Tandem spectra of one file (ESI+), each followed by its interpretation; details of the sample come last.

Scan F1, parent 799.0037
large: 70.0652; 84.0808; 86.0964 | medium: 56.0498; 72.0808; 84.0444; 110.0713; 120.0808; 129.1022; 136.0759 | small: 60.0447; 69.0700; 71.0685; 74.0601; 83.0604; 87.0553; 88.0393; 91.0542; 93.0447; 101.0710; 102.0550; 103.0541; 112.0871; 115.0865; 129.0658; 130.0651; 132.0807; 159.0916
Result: Small ions: 159.0916 C10H11N2+, 136.0759 C8H10NO+, 130.0651 C9H8N+, 129.1022 C6H13N2O+, 120.0808 C8H10N+, 110.0713 C5H8N3+, 102.0550 C4H8NO2+, 101.0710 C4H9N2O+, 93.0447 C5H5N2+, 91.0542 C7H7+, 88.0393 C3H6NO2+, 87.0553 C3H7N2O+, 86.0964 C5H12N+, 84.0808 C5H10N+, 84.0444 C4H6NO+, 83.0604 C4H7N2+, 74.0601 C3H8NO+, 72.0808 C4H10N+, 70.0652 C4H8N+, 60.0447 C2H6NO+, 56.0498 C3H6N+. It comes off at 2.4 min.

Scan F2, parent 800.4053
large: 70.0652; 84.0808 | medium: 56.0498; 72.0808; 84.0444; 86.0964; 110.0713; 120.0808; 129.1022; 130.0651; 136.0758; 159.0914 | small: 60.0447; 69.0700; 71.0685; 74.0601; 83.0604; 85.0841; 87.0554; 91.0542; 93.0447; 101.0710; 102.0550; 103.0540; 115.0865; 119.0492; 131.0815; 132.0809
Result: Small ions: 159.0914 C10H11N2+, 136.0758 C8H10NO+, 132.0809 C9H10N+, 130.0651 C9H8N+, 129.1022 C6H13N2O+, 120.0808 C8H10N+, 110.0713 C5H8N3+, 102.0550 C4H8NO2+, 93.0447 C5H5N2+, 91.0542 C7H7+, 86.0964 C5H12N+, 84.0808 C5H10N+, 84.0444 C4H6NO+, 83.0604 C4H7N2+, 74.0601 C3H8NO+, 72.0808 C4H10N+, 70.0652 C4H8N+, 56.0498 C3H6N+. It comes off at 2.4 min.

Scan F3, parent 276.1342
large: 188.0707 [C11H10NO2+]; 205.0970 [C11H13N2O2+] | medium: 85.0283 [C4H5O2+]; 144.0807 [C10H10N+]; 146.0599 [C9H8NO+]; 159.0915 [C10H11N2+]; 196.9041; 276.1380 | small: 57.0702 [C4H9+]; 70.0650; 84.0808; 86.0962 [C5H12N+]; 99.0551 [C4H7N2O+]; 116.9661; 118.0647 [C8H8N+]; 120.0810 [C8H10N+]; 129.1020 [C6H13N2O+]; 130.0655; 132.0803 [C9H10N+]; 163.0276; 170.0597 [C11H8NO+]; 187.0873; 224.9005; 230.1288 [C13H16N3O+]; 252.8798; 252.9176; 253.0560; 259.1096
Result: Likely Alanyl-tryptophan, CC(N)C(=O)NC(Cc1c[nH]c2ccccc12)C(=O)O or a close isomer (C14H17N3O3, [M+H]+). Class: Carboxylic acids and derivatives. Confidence 0.71. It comes off at 1.7 min.
Possible structures for C14H17N3O3 [M+H]+ (probability): Alanyl-tryptophan, CC(N)C(=O)NC(Cc1c[nH]c2ccccc12)C(=O)O: 0.71; other: 0.29

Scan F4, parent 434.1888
large: 434.1888 [C17H32N5O4S2+ (precursor)] | medium: 70.0651 [C4H8N+]; 72.0808 [C4H10N+]; 127.0867 [C6H11N2O+]; 137.0457; 169.0972 [C8H13N2O2+]; 201.0694 | small: 58.0653 [C3H8N+]; 76.0214 [C2H6NS+]; 84.0442 [C4H6NO+]; 84.0808 [C5H10N+]; 86.0963 [C5H12N+]; 99.0554 [C4H7N2O+]; 107.9934 [C2H6NS2+]; 110.0966 [C7H12N+]; 111.0551 [C5H7N2O+]; 112.0394 [C5H6NO2+]; 112.1121 [C7H14N+]; 120.0805 [C8H10N+]; 129.1025 [C6H13N2O+]; 151.0867 [C8H11N2O+]; 159.0584 [C6H11N2OS+]; 166.0863 [C9H12NO2+]; 240.1702 [C12H22N3O2+]; 272.1431 [C12H22N3O2S+]; 323.1572 [C12H27N4O2S2+]; 392.1795; 416.1759
Result: Likely formula C17H31N5O4S2 ([M+H]+, ion C17H32N5O4S2+). Confidence 0.83. It comes off at 0.5 min.

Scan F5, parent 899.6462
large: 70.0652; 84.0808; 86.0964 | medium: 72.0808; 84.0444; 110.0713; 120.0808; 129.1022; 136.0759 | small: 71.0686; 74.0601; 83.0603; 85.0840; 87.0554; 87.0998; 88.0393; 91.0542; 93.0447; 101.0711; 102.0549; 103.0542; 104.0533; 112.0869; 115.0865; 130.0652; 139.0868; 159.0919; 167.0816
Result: Small ions: 136.0759 C8H10NO+, 129.1022 C6H13N2O+, 120.0808 C8H10N+, 115.0865 C5H11N2O+, 110.0713 C5H8N3+, 102.0549 C4H8NO2+, 101.0711 C4H9N2O+, 93.0447 C5H5N2+, 91.0542 C7H7+, 87.0554 C3H7N2O+, 86.0964 C5H12N+, 84.0808 C5H10N+, 84.0444 C4H6NO+, 83.0603 C4H7N2+, 74.0601 C3H8NO+, 72.0808 C4H10N+, 70.0652 C4H8N+. It comes off at 2.4 min.

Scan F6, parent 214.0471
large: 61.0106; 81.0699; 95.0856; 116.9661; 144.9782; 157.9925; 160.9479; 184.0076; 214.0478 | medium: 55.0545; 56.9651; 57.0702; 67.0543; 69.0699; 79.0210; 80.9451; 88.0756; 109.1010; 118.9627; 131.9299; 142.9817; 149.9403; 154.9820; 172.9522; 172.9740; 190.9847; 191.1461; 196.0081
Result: Ion formula C10H9NNaO3+; adduct and structure open. Another ion of the same compound would help confirm this. Some main peaks are unassigned, so the spectrum may be mixed. It comes off at 1.5 min.

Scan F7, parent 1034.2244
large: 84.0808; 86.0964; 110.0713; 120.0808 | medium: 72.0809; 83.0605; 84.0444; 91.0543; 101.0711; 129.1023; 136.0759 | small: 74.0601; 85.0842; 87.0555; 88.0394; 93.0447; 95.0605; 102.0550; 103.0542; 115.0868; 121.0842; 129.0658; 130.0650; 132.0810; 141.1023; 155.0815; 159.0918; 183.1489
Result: Small ions: 159.0918 C10H11N2+, 136.0759 C8H10NO+, 130.0650 C9H8N+, 129.1023 C6H13N2O+, 120.0808 C8H10N+, 115.0868 C5H11N2O+, 110.0713 C5H8N3+, 103.0542 C8H7+, 102.0550 C4H8NO2+, 101.0711 C4H9N2O+, 95.0605 C5H7N2+, 93.0447 C5H5N2+, 91.0543 C7H7+, 87.0555 C3H7N2O+, 86.0964 C5H12N+, 84.0808 C5H10N+, 84.0444 C4H6NO+, 83.0605 C4H7N2+, 74.0601 C3H8NO+, 72.0809 C4H10N+. It comes off at 2.5 min.

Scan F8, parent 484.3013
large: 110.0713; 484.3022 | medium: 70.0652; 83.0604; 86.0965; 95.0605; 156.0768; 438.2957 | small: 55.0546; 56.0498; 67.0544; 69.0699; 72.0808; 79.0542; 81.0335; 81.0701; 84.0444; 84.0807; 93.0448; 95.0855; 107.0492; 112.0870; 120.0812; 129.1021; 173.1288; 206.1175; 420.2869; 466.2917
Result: Neutral losses: CH2O2 to 438.2957. Formula candidates: C24H42N3O7+ (score 0.85, explains 100%). If right, neutral C24H41N3O7, [M+H]+. Under C24H42N3O7+: main product ions: 466.2917 C24H40N3O6+, 438.2957 C23H40N3O5+, 420.2869 C23H38N3O4+, 206.1175 C12H16NO2+, 156.0768 C6H10N3O2+, 120.0812 C8H10N+, 110.0713 C5H8N3+, 107.0492 C7H7O+, 95.0605 C5H7N2+, 93.0448 C5H5N2+, 86.0965 C5H12N+, 84.0807 C5H10N+, 83.0604 C4H7N2+, 81.0701 C6H9+, 72.0808 C4H10N+, 70.0652 C4H8N+, 67.0544 C5H7+, 55.0546 C4H7+. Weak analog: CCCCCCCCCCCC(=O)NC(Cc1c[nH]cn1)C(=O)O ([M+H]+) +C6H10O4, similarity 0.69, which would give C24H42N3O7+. It comes off at 2.4 min.

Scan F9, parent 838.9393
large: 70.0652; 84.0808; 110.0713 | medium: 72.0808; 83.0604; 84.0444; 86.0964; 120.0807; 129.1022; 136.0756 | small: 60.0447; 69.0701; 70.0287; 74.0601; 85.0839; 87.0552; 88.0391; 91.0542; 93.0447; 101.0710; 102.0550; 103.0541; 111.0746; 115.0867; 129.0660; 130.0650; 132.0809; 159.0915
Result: Small ions: 159.0915 C10H11N2+, 136.0756 C8H10NO+, 132.0809 C9H10N+, 130.0650 C9H8N+, 129.1022 C6H13N2O+, 120.0807 C8H10N+, 110.0713 C5H8N3+, 102.0550 C4H8NO2+, 101.0710 C4H9N2O+, 93.0447 C5H5N2+, 91.0542 C7H7+, 86.0964 C5H12N+, 84.0808 C5H10N+, 84.0444 C4H6NO+, 83.0604 C4H7N2+, 74.0601 C3H8NO+, 72.0808 C4H10N+, 70.0652 C4H8N+. It comes off at 2.4 min.

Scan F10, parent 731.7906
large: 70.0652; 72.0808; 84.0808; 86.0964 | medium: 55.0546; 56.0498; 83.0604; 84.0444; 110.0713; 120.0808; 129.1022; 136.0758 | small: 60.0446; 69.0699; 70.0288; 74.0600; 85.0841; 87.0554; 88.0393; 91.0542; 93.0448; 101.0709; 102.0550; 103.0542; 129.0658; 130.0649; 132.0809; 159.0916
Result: Small ions: 159.0916 C10H11N2+, 136.0758 C8H10NO+, 132.0809 C9H10N+, 130.0649 C9H8N+, 129.1022 C6H13N2O+, 129.0658 C5H9N2O2+, 120.0808 C8H10N+, 110.0713 C5H8N3+, 103.0542 C8H7+, 102.0550 C4H8NO2+, 93.0448 C5H5N2+, 91.0542 C7H7+, 88.0393 C3H6NO2+, 87.0554 C3H7N2O+, 86.0964 C5H12N+, 84.0808 C5H10N+, 84.0444 C4H6NO+, 83.0604 C4H7N2+, 74.0600 C3H8NO+, 72.0808 C4H10N+, 70.0652 C4H8N+, 60.0446 C2H6NO+, 56.0498 C3H6N+, 55.0546 C4H7+. It comes off at 2.4 min.

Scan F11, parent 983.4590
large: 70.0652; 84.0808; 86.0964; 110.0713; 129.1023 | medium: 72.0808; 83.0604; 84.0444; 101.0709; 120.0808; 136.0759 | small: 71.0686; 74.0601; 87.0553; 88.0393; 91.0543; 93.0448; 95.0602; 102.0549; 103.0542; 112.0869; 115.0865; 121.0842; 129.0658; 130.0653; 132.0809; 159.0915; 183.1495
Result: Small ions: 159.0915 C10H11N2+, 136.0759 C8H10NO+, 130.0653 C9H8N+, 129.1023 C6H13N2O+, 129.0658 C5H9N2O2+, 120.0808 C8H10N+, 115.0865 C5H11N2O+, 110.0713 C5H8N3+, 103.0542 C8H7+, 102.0549 C4H8NO2+, 101.0709 C4H9N2O+, 93.0448 C5H5N2+, 91.0543 C7H7+, 88.0393 C3H6NO2+, 87.0553 C3H7N2O+, 86.0964 C5H12N+, 84.0808 C5H10N+, 84.0444 C4H6NO+, 83.0604 C4H7N2+, 74.0601 C3H8NO+, 72.0808 C4H10N+, 70.0652 C4H8N+. It comes off at 2.5 min.

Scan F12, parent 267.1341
large: 74.0601 [C3H8NO+]; 120.0808 [C8H10N+]; 137.0597 [C8H9O2+] | medium: 55.0546 [C4H7+]; 56.0497 [C3H6N+]; 57.0702 [C4H9+]; 67.0544 [C5H7+]; 69.0699 [C5H9+]; 72.0809 [C4H10N+]; 79.0542 [C6H7+]; 81.0699 [C6H9+]; 83.0855 [C6H11+]; 84.0809 [C5H10N+]; 91.0541 [C7H7+]; 93.0698 [C7H9+]; 95.0857 [C7H11+]; 97.1011 [C7H13+]; 109.1013 [C8H13+]; 136.0758 [C8H10NO+]; 166.0863 [C9H12NO2+]; 249.1848; 250.1441; 267.1320 [C13H19N2O4+ (precursor)] | small: 70.0654 [C4H8N+]; 86.0963 [C5H12N+]; 89.0596 [C4H9O2+]; 129.1022 [C6H13N2O+]; 221.1291 [C12H17N2O2+]
Result: Likely H-Thr-Phe-OH, CC(O)C(N)C(=O)NC(Cc1ccccc1)C(=O)O or a close isomer (C13H18N2O4, [M+H]+). Class: Carboxylic acids and derivatives. Confidence 0.89. It comes off at 1.2 min.
Possible structures for C13H18N2O4 [M+H]+ (probability): H-Thr-Phe-OH, CC(O)C(N)C(=O)NC(Cc1ccccc1)C(=O)O: 0.89; other: 0.11

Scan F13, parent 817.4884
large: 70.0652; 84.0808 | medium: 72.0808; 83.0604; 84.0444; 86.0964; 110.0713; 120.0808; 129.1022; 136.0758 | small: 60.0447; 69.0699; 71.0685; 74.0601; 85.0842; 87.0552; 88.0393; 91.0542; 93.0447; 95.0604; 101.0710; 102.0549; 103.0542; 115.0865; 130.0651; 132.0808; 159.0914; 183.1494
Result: Small ions: 159.0914 C10H11N2+, 136.0758 C8H10NO+, 130.0651 C9H8N+, 129.1022 C6H13N2O+, 120.0808 C8H10N+, 110.0713 C5H8N3+, 102.0549 C4H8NO2+, 101.0710 C4H9N2O+, 93.0447 C5H5N2+, 91.0542 C7H7+, 86.0964 C5H12N+, 84.0808 C5H10N+, 84.0444 C4H6NO+, 83.0604 C4H7N2+, 74.0601 C3H8NO+, 72.0808 C4H10N+, 70.0652 C4H8N+, 60.0447 C2H6NO+. It comes off at 2.4 min.

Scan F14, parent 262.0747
large: 170.0812 [C8H12NO3+] | medium: 84.0444 [C4H6NO+]; 174.0584 [C7H12NO2S+]; 202.0532 [C8H12NO3S+]; 216.0690 [C9H14NO3S+]; 262.0746 [C10H16NO5S+ (precursor)] | small: 58.9953 [C2H3S+]; 70.0650; 85.0105; 86.0060 [C3H4NS+]; 86.9897; 98.0601 [C5H8NO+]; 100.0391; 102.0373 [C4H8NS+]; 105.0002; 112.0215; 113.0056; 128.0534; 128.0706; 130.0320 [C5H8NOS+]; 131.0161; 156.0476; 158.0275; 175.0299; 184.0428; 216.1029; 218.0485; 234.0801
Result: Tentative composition C10H16NO5S+. Confidence 0.75. It comes off at 2.5 min.

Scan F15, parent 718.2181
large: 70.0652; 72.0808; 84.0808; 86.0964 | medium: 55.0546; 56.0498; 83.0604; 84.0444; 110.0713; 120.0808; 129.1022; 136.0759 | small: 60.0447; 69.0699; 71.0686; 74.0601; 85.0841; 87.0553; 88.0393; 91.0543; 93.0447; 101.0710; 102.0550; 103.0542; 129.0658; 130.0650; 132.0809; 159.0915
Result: Small ions: 159.0915 C10H11N2+, 136.0759 C8H10NO+, 132.0809 C9H10N+, 130.0650 C9H8N+, 129.1022 C6H13N2O+, 120.0808 C8H10N+, 110.0713 C5H8N3+, 103.0542 C8H7+, 102.0550 C4H8NO2+, 101.0710 C4H9N2O+, 93.0447 C5H5N2+, 91.0543 C7H7+, 87.0553 C3H7N2O+, 86.0964 C5H12N+, 84.0808 C5H10N+, 84.0444 C4H6NO+, 83.0604 C4H7N2+, 74.0601 C3H8NO+, 72.0808 C4H10N+, 70.0652 C4H8N+, 60.0447 C2H6NO+, 56.0498 C3H6N+, 55.0546 C4H7+. It comes off at 2.4 min.

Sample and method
Organism: Mus musculus
MS platform: Q Exactive
Preparation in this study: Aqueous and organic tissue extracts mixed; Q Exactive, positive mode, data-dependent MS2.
Extract: aqueous and organic extracts mixed
Method: Q Exactive, positive mode, ddMS2
Material: oesophagus tissue
Title: Mice GIMap Oesophagus Positive
